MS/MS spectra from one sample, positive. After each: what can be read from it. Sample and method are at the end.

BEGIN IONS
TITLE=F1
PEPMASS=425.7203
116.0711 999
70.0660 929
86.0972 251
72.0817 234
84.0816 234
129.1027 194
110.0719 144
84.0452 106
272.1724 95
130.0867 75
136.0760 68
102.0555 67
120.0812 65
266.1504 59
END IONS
Fragments with one fitting formula: 129.1027 C6H13N2O+, 120.0812 C8H10N+, 116.0711 C5H10NO2+, 110.0719 C5H8N3+, 102.0555 C4H8NO2+, 86.0972 C5H12N+, 84.0816 C5H10N+, 84.0452 C4H6NO+, 72.0817 C4H10N+, 70.0660 C4H8N+. Retention 471 s.

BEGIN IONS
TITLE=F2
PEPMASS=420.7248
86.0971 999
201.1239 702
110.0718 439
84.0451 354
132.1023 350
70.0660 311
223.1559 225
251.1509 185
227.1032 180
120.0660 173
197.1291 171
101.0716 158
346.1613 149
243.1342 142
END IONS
Fragments with one fitting formula: 120.0660 C4H10NO3+, 110.0718 C5H8N3+, 101.0716 C4H9N2O+, 86.0971 C5H12N+, 84.0451 C4H6NO+, 70.0660 C4H8N+. Retention 474 s.

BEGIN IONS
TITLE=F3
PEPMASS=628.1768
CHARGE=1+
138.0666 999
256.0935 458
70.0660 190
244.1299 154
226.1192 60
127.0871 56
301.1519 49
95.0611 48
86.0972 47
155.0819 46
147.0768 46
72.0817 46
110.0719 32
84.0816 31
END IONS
Fragments with one fitting formula: 138.0666 C6H8N3O+, 127.0871 C6H11N2O+, 70.0660 C4H8N+. Retention 478 s.

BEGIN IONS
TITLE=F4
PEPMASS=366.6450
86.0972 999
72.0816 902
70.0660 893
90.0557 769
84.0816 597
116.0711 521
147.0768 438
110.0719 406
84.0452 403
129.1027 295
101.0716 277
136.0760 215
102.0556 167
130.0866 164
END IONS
Fragments with one fitting formula: 147.0768 C5H11N2O3+, 116.0711 C5H10NO2+, 110.0719 C5H8N3+, 102.0556 C4H8NO2+, 101.0716 C4H9N2O+, 90.0557 C3H8NO2+, 86.0972 C5H12N+, 84.0816 C5H10N+, 84.0452 C4H6NO+, 72.0816 C4H10N+, 70.0660 C4H8N+. Retention 480 s.

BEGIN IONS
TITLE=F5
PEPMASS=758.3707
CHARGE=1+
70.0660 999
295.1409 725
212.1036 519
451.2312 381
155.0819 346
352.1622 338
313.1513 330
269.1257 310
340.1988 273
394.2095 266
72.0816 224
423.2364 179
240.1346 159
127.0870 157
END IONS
Fragments with one fitting formula: 72.0816 C4H10N+, 70.0660 C4H8N+. Retention 481 s.

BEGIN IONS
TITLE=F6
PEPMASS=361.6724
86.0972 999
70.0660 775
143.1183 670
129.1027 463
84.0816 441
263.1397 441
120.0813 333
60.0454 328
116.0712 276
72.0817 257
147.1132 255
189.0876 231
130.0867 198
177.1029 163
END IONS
Fragments with one fitting formula: 147.1132 C6H15N2O2+, 120.0813 C8H10N+, 116.0712 C5H10NO2+, 86.0972 C5H12N+, 84.0816 C5H10N+, 72.0817 C4H10N+, 70.0660 C4H8N+, 60.0454 C2H6NO+. Retention 484 s.

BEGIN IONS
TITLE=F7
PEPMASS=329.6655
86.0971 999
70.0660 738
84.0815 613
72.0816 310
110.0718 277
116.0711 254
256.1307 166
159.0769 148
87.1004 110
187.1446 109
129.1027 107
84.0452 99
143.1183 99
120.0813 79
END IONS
Fragments with one fitting formula: 120.0813 C8H10N+, 116.0711 C5H10NO2+, 110.0718 C5H8N3+, 86.0971 C5H12N+, 84.0815 C5H10N+, 84.0452 C4H6NO+, 72.0816 C4H10N+, 70.0660 C4H8N+. Retention 485 s.

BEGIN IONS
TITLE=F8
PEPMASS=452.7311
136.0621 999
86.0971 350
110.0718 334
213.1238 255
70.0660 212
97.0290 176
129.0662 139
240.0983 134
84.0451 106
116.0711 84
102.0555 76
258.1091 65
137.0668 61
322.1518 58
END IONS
Fragments with one fitting formula: 129.0662 C5H9N2O2+, 116.0711 C5H10NO2+, 110.0718 C5H8N3+, 102.0555 C4H8NO2+, 97.0290 C5H5O2+, 86.0971 C5H12N+, 84.0451 C4H6NO+, 70.0660 C4H8N+. Retention 486 s.

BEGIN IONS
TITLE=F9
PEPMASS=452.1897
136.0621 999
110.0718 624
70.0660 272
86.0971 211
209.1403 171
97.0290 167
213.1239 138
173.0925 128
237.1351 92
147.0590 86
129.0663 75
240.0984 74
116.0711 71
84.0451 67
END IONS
Fragments with one fitting formula: 173.0925 C7H13N2O3+, 129.0663 C5H9N2O2+, 116.0711 C5H10NO2+, 110.0718 C5H8N3+, 97.0290 C5H5O2+, 86.0971 C5H12N+, 84.0451 C4H6NO+, 70.0660 C4H8N+. Retention 488 s.

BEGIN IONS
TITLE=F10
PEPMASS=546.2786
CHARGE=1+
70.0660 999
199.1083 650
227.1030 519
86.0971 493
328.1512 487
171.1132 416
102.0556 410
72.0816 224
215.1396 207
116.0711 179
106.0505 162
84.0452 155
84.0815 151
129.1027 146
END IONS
Ion formula probably C23H40N5O10+. This spectrum alone may not be enough to confirm it. Confidence 0.73. Retention 491 s.
Peak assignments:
- m/z 70.0660 C4H8N+
- m/z 72.0816 C4H10N+
- m/z 84.0452 C4H6NO+
- m/z 84.0815 C5H10N+
- m/z 86.0971 C5H12N+
- m/z 102.0556 C4H8NO2+
- m/z 106.0505 C3H8NO3+
- m/z 116.0711 C5H10NO2+
- m/z 129.1027 C6H13N2O+
- m/z 171.1132 C8H15N2O2+
- m/z 199.1083 C9H15N2O3+
- m/z 215.1396 C10H19N2O3+
- m/z 227.1030 C10H15N2O4+
- m/z 328.1512 C14H22N3O6+

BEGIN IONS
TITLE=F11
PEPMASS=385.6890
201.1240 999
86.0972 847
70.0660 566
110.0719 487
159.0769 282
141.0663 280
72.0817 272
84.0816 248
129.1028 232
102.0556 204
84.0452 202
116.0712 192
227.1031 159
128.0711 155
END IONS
Fragments with one fitting formula: 159.0769 C6H11N2O3+, 141.0663 C6H9N2O2+, 129.1028 C6H13N2O+, 128.0711 C6H10NO2+, 116.0712 C5H10NO2+, 110.0719 C5H8N3+, 102.0556 C4H8NO2+, 86.0972 C5H12N+, 84.0816 C5H10N+, 84.0452 C4H6NO+, 72.0817 C4H10N+, 70.0660 C4H8N+. Retention 492 s.

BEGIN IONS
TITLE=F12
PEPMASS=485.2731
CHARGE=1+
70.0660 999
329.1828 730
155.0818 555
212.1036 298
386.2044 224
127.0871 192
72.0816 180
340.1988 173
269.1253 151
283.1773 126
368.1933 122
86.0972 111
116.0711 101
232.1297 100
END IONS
Fragments with one fitting formula: 116.0711 C5H10NO2+, 86.0972 C5H12N+, 72.0816 C4H10N+, 70.0660 C4H8N+. Retention 496 s.

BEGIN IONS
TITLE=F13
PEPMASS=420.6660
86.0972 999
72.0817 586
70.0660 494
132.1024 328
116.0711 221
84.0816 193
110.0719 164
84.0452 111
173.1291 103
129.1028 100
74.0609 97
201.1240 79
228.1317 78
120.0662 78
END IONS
Fragments with one fitting formula: 129.1028 C6H13N2O+, 120.0662 C4H10NO3+, 116.0711 C5H10NO2+, 110.0719 C5H8N3+, 86.0972 C5H12N+, 84.0816 C5H10N+, 84.0452 C4H6NO+, 74.0609 C3H8NO+, 72.0817 C4H10N+, 70.0660 C4H8N+. Retention 504 s.

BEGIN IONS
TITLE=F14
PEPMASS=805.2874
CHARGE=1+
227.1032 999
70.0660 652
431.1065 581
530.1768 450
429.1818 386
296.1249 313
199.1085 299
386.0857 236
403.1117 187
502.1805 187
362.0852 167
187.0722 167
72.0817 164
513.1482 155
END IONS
Fragments with one fitting formula: 72.0817 C4H10N+, 70.0660 C4H8N+. Retention 507 s.

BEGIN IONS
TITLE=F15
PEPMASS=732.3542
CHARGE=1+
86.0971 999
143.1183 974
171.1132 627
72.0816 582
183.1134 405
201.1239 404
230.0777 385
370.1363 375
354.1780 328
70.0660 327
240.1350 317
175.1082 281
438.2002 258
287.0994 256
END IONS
Fragments with one fitting formula: 86.0971 C5H12N+, 72.0816 C4H10N+, 70.0660 C4H8N+. Retention 513 s.

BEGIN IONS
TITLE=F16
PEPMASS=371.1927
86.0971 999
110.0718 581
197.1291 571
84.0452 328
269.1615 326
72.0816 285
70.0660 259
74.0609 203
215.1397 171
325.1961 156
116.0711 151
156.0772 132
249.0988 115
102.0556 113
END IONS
Ion formula probably C16H27N4O6+. Confidence 0.57. Retention 517 s.
Peak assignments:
- m/z 70.0660 C4H8N+
- m/z 72.0816 C4H10N+
- m/z 74.0609 C3H8NO+
- m/z 84.0452 C4H6NO+
- m/z 86.0971 C5H12N+
- m/z 102.0556 C4H8NO2+
- m/z 110.0718 C5H8N3+
- m/z 116.0711 C5H10NO2+
- m/z 156.0772 C6H10N3O2+
- m/z 197.1291 C10H17N2O2+
- m/z 215.1397 C10H19N2O3+
- m/z 269.1615 C12H21N4O3+

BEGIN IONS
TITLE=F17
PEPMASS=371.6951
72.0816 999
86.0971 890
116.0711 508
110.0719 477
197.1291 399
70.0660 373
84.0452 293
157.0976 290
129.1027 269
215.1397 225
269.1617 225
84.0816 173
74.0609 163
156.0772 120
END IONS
Fragments with one fitting formula: 156.0772 C6H10N3O2+, 129.1027 C6H13N2O+, 116.0711 C5H10NO2+, 110.0719 C5H8N3+, 86.0971 C5H12N+, 84.0816 C5H10N+, 84.0452 C4H6NO+, 74.0609 C3H8NO+, 72.0816 C4H10N+, 70.0660 C4H8N+. Retention 518 s.

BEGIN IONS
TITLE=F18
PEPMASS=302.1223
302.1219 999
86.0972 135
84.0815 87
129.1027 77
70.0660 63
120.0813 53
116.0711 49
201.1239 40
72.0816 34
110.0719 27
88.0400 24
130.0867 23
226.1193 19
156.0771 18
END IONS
Fragments with one fitting formula: 156.0771 C6H10N3O2+, 120.0813 C8H10N+, 116.0711 C5H10NO2+, 110.0719 C5H8N3+, 88.0400 C3H6NO2+, 86.0972 C5H12N+, 84.0815 C5H10N+, 72.0816 C4H10N+, 70.0660 C4H8N+. Retention 523 s.

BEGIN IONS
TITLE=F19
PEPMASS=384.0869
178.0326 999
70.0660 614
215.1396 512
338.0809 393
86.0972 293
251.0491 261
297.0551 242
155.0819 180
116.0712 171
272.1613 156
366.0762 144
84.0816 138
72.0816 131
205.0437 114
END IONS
Neutral losses: H2O to 366.0762. Fragments with one fitting formula: 116.0712 C5H10NO2+, 86.0972 C5H12N+, 84.0816 C5H10N+, 72.0816 C4H10N+, 70.0660 C4H8N+. Ranked ion formulas (unconfirmed): C16H19FN3O3S2+ (93% of fragment height). Retention 527 s.

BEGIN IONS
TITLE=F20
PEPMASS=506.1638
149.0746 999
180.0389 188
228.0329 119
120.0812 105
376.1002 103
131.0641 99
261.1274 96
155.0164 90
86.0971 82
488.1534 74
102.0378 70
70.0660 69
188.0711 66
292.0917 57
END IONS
Fragments with one fitting formula: 120.0812 C8H10N+, 86.0971 C5H12N+, 70.0660 C4H8N+. Retention 533 s.

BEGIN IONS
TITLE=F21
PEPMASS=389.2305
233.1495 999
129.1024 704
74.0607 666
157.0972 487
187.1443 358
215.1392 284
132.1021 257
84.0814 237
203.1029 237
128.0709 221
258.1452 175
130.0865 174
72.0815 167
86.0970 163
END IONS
Ion formula probably C18H33N2O7+. This scan alone may not settle the call. Confidence 0.63. Retention 536 s.
Peak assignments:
- m/z 72.0815 C4H10N+
- m/z 74.0607 C3H8NO+
- m/z 84.0814 C5H10N+
- m/z 86.0970 C5H12N+
- m/z 128.0709 C6H10NO2+
- m/z 129.1024 C6H13N2O+
- m/z 130.0865 C6H12NO2+
- m/z 132.1021 C6H14NO2+
- m/z 157.0972 C7H13N2O2+
- m/z 187.1443 C9H19N2O2+
- m/z 203.1029 C8H15N2O4+
- m/z 215.1392 C10H19N2O3+

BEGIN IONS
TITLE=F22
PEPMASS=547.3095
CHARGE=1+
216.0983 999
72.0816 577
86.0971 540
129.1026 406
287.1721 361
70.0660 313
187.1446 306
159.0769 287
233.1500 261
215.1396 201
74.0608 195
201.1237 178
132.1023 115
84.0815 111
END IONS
Fragments with one fitting formula: 159.0769 C6H11N2O3+, 86.0971 C5H12N+, 84.0815 C5H10N+, 74.0608 C3H8NO+, 72.0816 C4H10N+, 70.0660 C4H8N+. Ranked ion formulas (unconfirmed): C23H43N6O9+ (100% of fragment height). Retention 540 s.

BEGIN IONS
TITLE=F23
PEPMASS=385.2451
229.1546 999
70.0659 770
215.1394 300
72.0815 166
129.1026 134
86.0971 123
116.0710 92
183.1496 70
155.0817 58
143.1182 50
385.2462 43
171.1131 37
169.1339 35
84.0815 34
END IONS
C18H33N4O5+; most likely C18H32N4O5 as [M+H]+. No structure assigned. Confidence 1.00. Retention 541 s.
Possible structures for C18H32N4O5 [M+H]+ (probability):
- CC(C)CC(NC(=O)C1CCCN1C(=O)CNC(=O)C(N)C(C)C)C(=O)O (in silico): 0.04
- CCC(C)C(NC(=O)C1CCCN1C(=O)CNC(=O)C(N)C(C)C)C(=O)O (in silico): 0.04
- CCC(C)C(NC(=O)C1CCCN1C(=O)C(NC(=O)CN)C(C)C)C(=O)O (in silico): 0.03
- none of these: 0.89
Peak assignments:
- m/z 70.0659 C4H8N+
- m/z 72.0815 C4H10N+
- m/z 86.0971 C5H12N+
- m/z 116.0710 C5H10NO2+
- m/z 129.1026 C6H13N2O+
- m/z 143.1182 C7H15N2O+
- m/z 155.0817 C7H11N2O2+
- m/z 183.1496 C10H19N2O+
- m/z 215.1394 C10H19N2O3+
- m/z 385.2462 precursor

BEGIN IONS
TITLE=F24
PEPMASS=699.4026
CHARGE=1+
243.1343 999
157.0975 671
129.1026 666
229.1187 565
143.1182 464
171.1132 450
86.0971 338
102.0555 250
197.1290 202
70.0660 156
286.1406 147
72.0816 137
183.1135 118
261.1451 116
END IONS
Fragments with one fitting formula: 102.0555 C4H8NO2+, 86.0971 C5H12N+, 72.0816 C4H10N+, 70.0660 C4H8N+. Retention 543 s.

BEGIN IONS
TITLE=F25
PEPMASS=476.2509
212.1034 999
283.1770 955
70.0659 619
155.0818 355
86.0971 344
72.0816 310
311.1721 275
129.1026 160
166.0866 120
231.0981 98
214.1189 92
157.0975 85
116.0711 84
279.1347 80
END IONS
Ion formula probably C23H34N5O6+. Confidence 0.59. Retention 553 s.
Peak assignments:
- m/z 70.0659 C4H8N+
- m/z 72.0816 C4H10N+
- m/z 86.0971 C5H12N+
- m/z 116.0711 C5H10NO2+
- m/z 129.1026 C6H13N2O+
- m/z 155.0818 C7H11N2O2+
- m/z 157.0975 C7H13N2O2+
- m/z 166.0866 C9H12NO2+
- m/z 212.1034 C9H14N3O3+
- m/z 214.1189 C9H16N3O3+
- m/z 231.0981 C9H15N2O5+
- m/z 279.1347 C14H19N2O4+
- m/z 283.1770 C13H23N4O3+
- m/z 311.1721 C14H23N4O4+

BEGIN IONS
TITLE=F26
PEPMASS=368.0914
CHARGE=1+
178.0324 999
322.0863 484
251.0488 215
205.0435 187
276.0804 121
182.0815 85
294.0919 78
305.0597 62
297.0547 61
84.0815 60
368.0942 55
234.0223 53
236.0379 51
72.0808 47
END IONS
Ion formula probably C15H18N3O6S+. Confidence 0.63. Retention 557 s.
Peak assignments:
- m/z 72.0808 C4H10N+
- m/z 84.0815 C5H10N+
- m/z 178.0324 C9H8NOS+
- m/z 182.0815 C9H12NO3+
- m/z 205.0435 C10H9N2OS+
- m/z 234.0223 C11H8NO3S+
- m/z 236.0379 C11H10NO3S+
- m/z 251.0488 C11H11N2O3S+
- m/z 276.0804 C13H14N3O2S+ (loss of C2H4O4)
- m/z 294.0919 C13H16N3O3S+ (loss of C2H2O3)
- m/z 297.0547 C12H13N2O5S+ (loss of C3H5NO)
- m/z 305.0597 C14H13N2O4S+ (loss of CH5NO2)
- m/z 322.0863 C14H16N3O4S+ (loss of CH2O2)
- m/z 368.0942 precursor

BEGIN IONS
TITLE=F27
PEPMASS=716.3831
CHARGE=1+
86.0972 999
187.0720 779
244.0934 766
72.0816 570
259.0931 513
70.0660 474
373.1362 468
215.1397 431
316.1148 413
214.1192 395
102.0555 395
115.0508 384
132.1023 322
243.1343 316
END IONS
Ion formula probably C31H54N7O12+. Confidence 0.58. Retention 565 s.
Peak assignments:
- m/z 70.0660 C4H8N+
- m/z 72.0816 C4H10N+
- m/z 86.0972 C5H12N+
- m/z 102.0555 C4H8NO2+
- m/z 115.0508 C4H7N2O2+
- m/z 132.1023 C6H14NO2+
- m/z 187.0720 C7H11N2O4+
- m/z 214.1192 C9H16N3O3+
- m/z 215.1397 C10H19N2O3+
- m/z 243.1343 C11H19N2O4+
- m/z 244.0934 C9H14N3O5+
- m/z 259.0931 C10H15N2O6+

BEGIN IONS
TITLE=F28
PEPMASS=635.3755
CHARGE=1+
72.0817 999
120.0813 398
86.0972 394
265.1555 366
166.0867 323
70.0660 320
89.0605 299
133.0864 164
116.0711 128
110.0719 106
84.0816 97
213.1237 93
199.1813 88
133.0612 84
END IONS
Fragments with one fitting formula: 120.0813 C8H10N+, 116.0711 C5H10NO2+, 110.0719 C5H8N3+, 89.0605 C4H9O2+, 86.0972 C5H12N+, 84.0816 C5H10N+, 72.0817 C4H10N+, 70.0660 C4H8N+. Ranked ion formulas (unconfirmed): C30H55N2O12+ (96% of fragment height). Retention 568 s.

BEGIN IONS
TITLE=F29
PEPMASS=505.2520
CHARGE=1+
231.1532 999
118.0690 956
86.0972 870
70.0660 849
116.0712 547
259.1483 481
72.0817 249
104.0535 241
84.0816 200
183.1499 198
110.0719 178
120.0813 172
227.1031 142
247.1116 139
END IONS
Fragments with one fitting formula: 120.0813 C8H10N+, 116.0712 C5H10NO2+, 110.0719 C5H8N3+, 86.0972 C5H12N+, 84.0816 C5H10N+, 72.0817 C4H10N+, 70.0660 C4H8N+. Retention 571 s.

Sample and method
Sample origin: Mus musculus
Mass spectrometer: Q-Exactive
Study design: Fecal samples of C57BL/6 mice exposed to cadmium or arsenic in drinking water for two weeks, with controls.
Method: nanoLC Q-Exactive positive DDA
Strain: C57BL/6
Material: feces
Medium: drinking water
Time: 2 weeks exposure
Data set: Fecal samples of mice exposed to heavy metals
